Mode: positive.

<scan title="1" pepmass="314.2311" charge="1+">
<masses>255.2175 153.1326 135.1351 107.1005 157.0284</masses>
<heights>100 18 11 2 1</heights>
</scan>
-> Ion formula probably C17H32NO4+. This scan alone may not settle the call. Confidence 0.59. Observed at 10.7 min.

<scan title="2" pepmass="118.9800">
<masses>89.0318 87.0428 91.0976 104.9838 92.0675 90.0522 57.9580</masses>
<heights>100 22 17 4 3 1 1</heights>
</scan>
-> Reads as inorganic or metal-containing ion. This scan alone may not settle the call. Confidence 0.78. Observed at 10.7 min.

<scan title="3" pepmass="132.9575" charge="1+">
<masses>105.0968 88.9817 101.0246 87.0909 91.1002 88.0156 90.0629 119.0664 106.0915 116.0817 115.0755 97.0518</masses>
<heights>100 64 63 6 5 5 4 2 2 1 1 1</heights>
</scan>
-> Reads as inorganic or metal-containing ion. This scan alone may not settle the call. Confidence 0.74. Observed at 10.7 min.

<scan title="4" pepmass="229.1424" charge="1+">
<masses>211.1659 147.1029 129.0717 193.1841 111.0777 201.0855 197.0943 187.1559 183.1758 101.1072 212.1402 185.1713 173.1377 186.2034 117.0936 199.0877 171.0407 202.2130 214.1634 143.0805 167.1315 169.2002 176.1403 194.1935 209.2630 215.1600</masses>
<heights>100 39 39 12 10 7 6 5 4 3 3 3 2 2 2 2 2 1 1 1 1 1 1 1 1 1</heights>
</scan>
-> Composition C12H21O4+; not identified further. This scan alone may not settle the call. Much of the strong signal is not assigned to this ion. Observed at 10.7 min.

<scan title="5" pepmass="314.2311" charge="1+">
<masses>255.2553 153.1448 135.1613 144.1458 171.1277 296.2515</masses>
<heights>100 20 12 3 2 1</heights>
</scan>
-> Ion formula probably C17H32NO4+. This scan alone may not settle the call. Much of the strong signal is not assigned to this ion. Observed at 10.7 min.

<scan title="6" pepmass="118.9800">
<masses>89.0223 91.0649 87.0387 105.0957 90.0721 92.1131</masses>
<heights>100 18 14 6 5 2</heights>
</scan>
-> Reads as inorganic or metal-containing ion. This scan alone may not settle the call. Confidence 0.78. Observed at 10.7 min.

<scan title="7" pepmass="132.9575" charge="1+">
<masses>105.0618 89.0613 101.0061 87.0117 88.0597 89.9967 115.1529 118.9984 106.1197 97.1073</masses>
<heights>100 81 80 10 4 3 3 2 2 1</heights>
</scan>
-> Reads as inorganic or metal-containing ion. This scan alone may not settle the call. Confidence 0.63. Observed at 10.7 min.

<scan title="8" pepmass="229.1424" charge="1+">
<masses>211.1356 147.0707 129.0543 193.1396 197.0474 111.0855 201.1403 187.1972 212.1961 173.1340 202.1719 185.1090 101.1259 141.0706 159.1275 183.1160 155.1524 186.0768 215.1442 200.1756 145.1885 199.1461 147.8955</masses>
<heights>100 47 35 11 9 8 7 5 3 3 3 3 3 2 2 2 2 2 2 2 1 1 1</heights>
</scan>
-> Ion formula probably C12H21O4+. This scan alone may not settle the call. Observed at 10.7 min.

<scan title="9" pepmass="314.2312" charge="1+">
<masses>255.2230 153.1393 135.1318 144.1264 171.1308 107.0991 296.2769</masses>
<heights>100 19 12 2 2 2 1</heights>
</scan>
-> Ion formula probably C17H32NO4+. This scan alone may not settle the call. Much of the strong signal is not assigned to this ion. Observed at 10.7 min.

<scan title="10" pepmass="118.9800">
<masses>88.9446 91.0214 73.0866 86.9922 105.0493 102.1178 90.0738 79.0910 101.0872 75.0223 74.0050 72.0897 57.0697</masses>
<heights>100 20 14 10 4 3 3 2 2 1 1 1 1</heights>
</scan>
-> Reads as inorganic or metal-containing ion. This scan alone may not settle the call. Confidence 0.78. Observed at 10.7 min.

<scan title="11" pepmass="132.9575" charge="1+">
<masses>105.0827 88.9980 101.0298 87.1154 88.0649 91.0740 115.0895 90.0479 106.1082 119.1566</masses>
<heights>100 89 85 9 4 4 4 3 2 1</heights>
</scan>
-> Reads as inorganic or metal-containing ion. This scan alone may not settle the call. Confidence 0.67. Observed at 10.7 min.

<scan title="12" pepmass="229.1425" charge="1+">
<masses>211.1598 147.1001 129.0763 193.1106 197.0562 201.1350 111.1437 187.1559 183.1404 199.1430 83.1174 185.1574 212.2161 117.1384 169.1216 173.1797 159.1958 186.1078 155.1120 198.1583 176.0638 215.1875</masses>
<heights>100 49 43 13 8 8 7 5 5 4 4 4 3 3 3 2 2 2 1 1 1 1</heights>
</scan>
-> Composition C12H21O4+; not identified further. This scan alone may not settle the call. Much of the strong signal is not assigned to this ion. Observed at 10.7 min.

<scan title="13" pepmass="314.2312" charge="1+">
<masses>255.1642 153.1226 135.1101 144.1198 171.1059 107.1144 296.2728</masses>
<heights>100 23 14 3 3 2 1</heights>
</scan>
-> Ion formula probably C17H32NO4+. This scan alone may not settle the call. Much of the strong signal is not assigned to this ion. Observed at 10.8 min.

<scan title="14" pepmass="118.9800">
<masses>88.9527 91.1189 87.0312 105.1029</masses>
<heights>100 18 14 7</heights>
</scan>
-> Reads as inorganic or metal-containing ion. Confidence 0.80. Observed at 10.8 min.

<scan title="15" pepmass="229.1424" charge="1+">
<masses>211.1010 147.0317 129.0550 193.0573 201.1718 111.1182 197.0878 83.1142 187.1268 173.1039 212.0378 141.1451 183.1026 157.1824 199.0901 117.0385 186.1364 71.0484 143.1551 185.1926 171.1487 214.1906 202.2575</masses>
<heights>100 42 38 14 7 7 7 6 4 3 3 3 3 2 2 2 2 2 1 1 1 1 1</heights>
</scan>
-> Ion formula probably C12H21O4+. This scan alone may not settle the call. Much of the strong signal is not assigned to this ion. Observed at 10.8 min.

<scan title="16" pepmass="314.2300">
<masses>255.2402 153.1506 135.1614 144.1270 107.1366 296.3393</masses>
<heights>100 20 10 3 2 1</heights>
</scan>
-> Ion formula probably C17H32NO4+. This scan alone may not settle the call. Much of the strong signal is not assigned to this ion. Observed at 10.8 min.

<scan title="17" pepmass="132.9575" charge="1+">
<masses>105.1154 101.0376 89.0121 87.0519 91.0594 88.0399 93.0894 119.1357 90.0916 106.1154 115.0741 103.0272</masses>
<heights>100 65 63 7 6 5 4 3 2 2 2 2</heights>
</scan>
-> Reads as inorganic or metal-containing ion. This scan alone may not settle the call. Confidence 0.64. Observed at 10.8 min.

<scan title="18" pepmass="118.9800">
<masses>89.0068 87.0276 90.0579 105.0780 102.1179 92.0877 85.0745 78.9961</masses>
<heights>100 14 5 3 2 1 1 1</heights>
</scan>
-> Reads as inorganic or metal-containing ion. This scan alone may not settle the call. Confidence 0.78. Observed at 10.8 min.

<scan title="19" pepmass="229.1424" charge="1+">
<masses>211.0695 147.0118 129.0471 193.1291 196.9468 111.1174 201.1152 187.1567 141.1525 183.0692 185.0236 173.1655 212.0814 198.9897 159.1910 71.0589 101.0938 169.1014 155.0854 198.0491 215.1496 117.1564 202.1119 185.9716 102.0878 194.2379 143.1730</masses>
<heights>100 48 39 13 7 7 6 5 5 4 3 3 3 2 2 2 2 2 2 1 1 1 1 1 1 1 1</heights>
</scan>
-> Ion formula probably C12H21O4+. This scan alone may not settle the call. Much of the strong signal is not assigned to this ion. Observed at 10.8 min.

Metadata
Source: Homo sapiens
Acquired on: LTQ Orbitrap Velos (Thermo Scientific)
Material: maternal plasma
Study: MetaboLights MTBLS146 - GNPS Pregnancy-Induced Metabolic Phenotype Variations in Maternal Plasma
